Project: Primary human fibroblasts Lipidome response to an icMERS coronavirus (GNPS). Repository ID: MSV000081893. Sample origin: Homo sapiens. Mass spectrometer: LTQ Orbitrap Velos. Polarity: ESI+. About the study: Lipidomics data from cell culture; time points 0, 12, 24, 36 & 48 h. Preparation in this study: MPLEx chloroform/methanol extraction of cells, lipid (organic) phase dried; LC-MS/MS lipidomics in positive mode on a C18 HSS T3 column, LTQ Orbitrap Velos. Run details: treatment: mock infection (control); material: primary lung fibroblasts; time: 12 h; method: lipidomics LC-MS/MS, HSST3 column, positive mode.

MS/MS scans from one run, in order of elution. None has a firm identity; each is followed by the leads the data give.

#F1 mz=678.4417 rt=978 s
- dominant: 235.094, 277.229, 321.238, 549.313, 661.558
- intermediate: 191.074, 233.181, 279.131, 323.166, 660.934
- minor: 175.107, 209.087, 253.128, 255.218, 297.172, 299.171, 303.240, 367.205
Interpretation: Composition C34H64NO12+; not identified further. This scan alone may not settle the call. Some main peaks are unassigned, so the spectrum may be mixed.

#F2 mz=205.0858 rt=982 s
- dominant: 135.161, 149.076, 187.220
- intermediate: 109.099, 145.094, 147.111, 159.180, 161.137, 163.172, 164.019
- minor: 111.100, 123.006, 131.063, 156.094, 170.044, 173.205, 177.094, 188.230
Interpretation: Composition C12H13O3+; not identified further. This scan alone may not settle the call. Some main peaks are unassigned, so the spectrum may be mixed.

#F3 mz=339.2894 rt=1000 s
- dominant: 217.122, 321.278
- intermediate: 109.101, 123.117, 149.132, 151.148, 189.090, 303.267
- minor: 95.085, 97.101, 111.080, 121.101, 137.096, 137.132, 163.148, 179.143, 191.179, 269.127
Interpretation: Composition C21H39O3+; not identified further.
Peak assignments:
321.278 C21H37O2+ loss of H2O
303.267 C21H35O+ loss of 2 H2O
191.179 C14H23+
179.143 C12H19O+
163.148 C12H19+
151.148 C11H19+
149.132 C11H17+
137.132 C10H17+
137.096 C9H13O+
123.117 C9H15+
121.101 C9H13+
111.080 C7H11O+
109.101 C8H13+
97.101 C7H13+
95.085 C7H11+

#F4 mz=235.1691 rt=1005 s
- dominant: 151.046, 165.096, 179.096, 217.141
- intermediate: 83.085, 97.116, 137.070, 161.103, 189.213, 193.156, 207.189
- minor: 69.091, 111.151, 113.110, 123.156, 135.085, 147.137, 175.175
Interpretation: Composition C15H23O2+; not identified further. This scan alone may not settle the call. Some main peaks are unassigned, so the spectrum may be mixed.

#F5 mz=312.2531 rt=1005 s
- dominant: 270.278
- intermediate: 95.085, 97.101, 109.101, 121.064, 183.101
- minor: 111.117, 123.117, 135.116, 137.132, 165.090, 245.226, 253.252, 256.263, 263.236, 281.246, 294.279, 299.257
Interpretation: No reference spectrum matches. Formula: undetermined. By mass alone: 123.117 C9H15+, 111.117 C8H15+, 109.101 C8H13+, 97.101 C7H13+, 95.085 C7H11+.

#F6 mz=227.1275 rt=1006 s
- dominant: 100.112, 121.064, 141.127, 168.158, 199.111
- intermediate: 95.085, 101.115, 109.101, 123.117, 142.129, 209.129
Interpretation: Best ion formula, uncertain: C12H19O4+. The call may need more than this one scan.

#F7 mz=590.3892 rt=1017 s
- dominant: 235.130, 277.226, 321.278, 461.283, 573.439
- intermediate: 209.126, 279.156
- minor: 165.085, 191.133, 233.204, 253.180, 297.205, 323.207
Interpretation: Composition C30H56NO10+; not identified further. This scan alone may not settle the call. Some main peaks are unassigned, so the spectrum may be mixed.

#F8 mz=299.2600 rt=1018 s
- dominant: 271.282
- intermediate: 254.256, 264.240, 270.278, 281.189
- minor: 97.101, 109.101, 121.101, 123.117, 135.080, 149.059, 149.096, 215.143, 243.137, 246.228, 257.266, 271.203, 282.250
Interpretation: Best ion formula, uncertain: C18H35O3+. This scan alone may not settle the call.

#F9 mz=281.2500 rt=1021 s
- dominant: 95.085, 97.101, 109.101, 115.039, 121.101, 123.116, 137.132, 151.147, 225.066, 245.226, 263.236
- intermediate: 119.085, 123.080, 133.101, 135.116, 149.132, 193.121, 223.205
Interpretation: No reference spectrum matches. Formula: undetermined.

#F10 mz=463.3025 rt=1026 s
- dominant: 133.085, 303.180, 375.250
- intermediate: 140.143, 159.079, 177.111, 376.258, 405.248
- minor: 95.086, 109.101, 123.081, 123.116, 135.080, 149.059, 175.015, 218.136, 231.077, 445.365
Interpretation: Likely formula C25H44O6 ([M+Na]+, ion C25H44NaO6+). Another ion of the same compound would help confirm this.
Peak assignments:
303.180 C15H27O6+
159.079 C11H11O+
149.059 C9H9O2+
135.080 C9H11O+
123.116 C9H15+
123.081 C8H11O+
109.101 C8H13+
95.086 C7H11+

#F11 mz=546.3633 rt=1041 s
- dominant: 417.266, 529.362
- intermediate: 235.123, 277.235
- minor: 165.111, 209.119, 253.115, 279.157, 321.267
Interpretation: Composition C28H52NO9+; not identified further. This scan alone may not settle the call.
Peak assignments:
417.266 C25H37O5+
279.157 C16H23O4+
277.235 C15H33O4+
165.111 C7H17O4+

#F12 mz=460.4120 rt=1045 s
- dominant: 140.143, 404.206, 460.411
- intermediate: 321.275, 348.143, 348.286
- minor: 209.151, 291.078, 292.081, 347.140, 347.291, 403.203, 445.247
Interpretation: Best ion formula, uncertain: C28H55NNaO2+.
Chance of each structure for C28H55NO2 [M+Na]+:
39% (2,2,6,6-tetramethylpiperidin-4-yl) nonadecanoate, CCCCCCCCCCCCCCCCCCC(=O)OC1CC(C)(C)NC(C)(C)C1
61% none of these
Peak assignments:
460.411 C28H55NNaO2+ (precursor)
348.286 C20H39NNaO2+
347.291 C21H40NaO2+
209.151 C11H22NaO2+
140.143 C9H18N+

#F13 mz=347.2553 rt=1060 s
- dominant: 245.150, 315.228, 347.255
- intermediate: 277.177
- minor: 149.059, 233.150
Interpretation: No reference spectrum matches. Ranked ion formulas (unconfirmed): C20H36NaO3+, score 0.10. Losses from the precursor: CH4O to 315.228.

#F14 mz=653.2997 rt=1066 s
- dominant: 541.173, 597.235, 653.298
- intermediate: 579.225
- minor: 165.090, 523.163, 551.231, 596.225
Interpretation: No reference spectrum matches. Ranked ion formulas (unconfirmed): C29H49O16+, score 0.81. Top candidate: [M+H]+ of C29H48O16. Assuming C29H49O16+: fragments: 597.235 C25H41O16+, 579.225 C25H39O15+, 551.231 C24H39O14+, 541.173 C21H33O16+, 523.163 C21H31O15+, 165.090 C10H13O2+. Losses from the precursor: C4H8 to 597.235.

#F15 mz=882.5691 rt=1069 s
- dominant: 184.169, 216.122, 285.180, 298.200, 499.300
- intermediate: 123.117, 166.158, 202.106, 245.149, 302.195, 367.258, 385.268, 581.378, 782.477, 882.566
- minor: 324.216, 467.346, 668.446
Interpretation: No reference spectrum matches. Formula: undetermined. By mass alone: 166.158 C11H20N+, 123.117 C9H15+.

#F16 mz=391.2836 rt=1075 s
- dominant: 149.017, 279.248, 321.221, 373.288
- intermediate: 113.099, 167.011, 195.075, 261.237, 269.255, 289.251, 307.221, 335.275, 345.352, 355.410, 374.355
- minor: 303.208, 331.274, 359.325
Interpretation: Best ion formula, uncertain: C24H39O4+. Some main peaks are unassigned, so the spectrum may be mixed.

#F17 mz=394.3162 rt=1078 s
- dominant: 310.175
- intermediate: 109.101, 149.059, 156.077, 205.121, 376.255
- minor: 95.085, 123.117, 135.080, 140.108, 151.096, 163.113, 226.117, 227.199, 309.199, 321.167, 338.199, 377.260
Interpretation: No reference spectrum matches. Formula: undetermined. By mass alone: 123.117 C9H15+, 109.101 C8H13+, 95.085 C7H11+.

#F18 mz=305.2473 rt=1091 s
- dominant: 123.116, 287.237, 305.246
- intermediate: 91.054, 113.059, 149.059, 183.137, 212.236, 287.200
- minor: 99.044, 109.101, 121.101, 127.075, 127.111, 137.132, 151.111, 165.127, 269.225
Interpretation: Likely formula C20H32O2 ([M+H]+, ion C20H33O2+).
Peak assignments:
305.246 C20H33O2+ (precursor)
287.237 C20H31O+ loss of H2O
269.225 C20H29+ loss of 2 H2O
183.137 C11H19O2+
165.127 C11H17O+
151.111 C10H15O+
149.059 C9H9O2+
137.132 C10H17+
127.111 C8H15O+
127.075 C7H11O2+
123.116 C9H15+
121.101 C9H13+
113.059 C6H9O2+
109.101 C8H13+
99.044 C5H7O2+
91.054 C7H7+

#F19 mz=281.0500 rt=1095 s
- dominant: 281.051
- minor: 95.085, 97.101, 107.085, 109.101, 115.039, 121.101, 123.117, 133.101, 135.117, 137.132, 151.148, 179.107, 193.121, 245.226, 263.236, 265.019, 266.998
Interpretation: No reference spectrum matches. Formula: undetermined. By mass alone: 115.039 C5H7O3+, 107.085 C8H11+, 95.085 C7H11+.

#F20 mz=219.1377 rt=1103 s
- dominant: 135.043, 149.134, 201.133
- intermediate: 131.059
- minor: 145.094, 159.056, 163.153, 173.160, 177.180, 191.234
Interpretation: Best ion formula, uncertain: C14H19O2+. This scan alone may not settle the call. Some main peaks are unassigned, so the spectrum may be mixed.

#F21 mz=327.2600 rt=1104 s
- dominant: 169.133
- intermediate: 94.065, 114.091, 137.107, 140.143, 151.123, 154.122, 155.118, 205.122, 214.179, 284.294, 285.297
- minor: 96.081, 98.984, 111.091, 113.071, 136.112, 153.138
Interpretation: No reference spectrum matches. Formula: undetermined. By mass alone: 151.123 C9H15N2+, 140.143 C9H18N+, 137.107 C8H13N2+, 136.112 C9H14N+, 113.071 C5H9N2O+, 111.091 C6H11N2+, 96.081 C6H10N+, 94.065 C6H8N+.

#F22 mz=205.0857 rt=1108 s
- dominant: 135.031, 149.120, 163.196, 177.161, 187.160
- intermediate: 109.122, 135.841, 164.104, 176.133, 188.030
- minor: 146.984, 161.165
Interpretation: Composition C12H13O3+; not identified further. This scan alone may not settle the call. Some main peaks are unassigned, so the spectrum may be mixed.

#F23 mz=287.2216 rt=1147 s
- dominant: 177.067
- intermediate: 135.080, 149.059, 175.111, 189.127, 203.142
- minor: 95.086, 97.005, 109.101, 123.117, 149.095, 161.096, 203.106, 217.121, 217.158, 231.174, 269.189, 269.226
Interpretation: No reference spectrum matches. Formula: undetermined. By mass alone: 123.117 C9H15+, 109.101 C8H13+.

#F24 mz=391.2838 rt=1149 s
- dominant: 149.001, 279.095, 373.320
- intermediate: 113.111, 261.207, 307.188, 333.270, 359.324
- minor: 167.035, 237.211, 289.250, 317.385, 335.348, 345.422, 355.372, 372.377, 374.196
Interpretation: Best ion formula, uncertain: C24H39O4+. Some main peaks are unassigned, so the spectrum may be mixed.

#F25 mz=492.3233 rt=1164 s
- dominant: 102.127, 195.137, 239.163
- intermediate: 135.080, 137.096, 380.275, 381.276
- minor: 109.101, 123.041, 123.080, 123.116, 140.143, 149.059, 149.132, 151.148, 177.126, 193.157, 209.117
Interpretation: Best ion formula, uncertain: C28H47NO4P+. This scan alone may not settle the call.
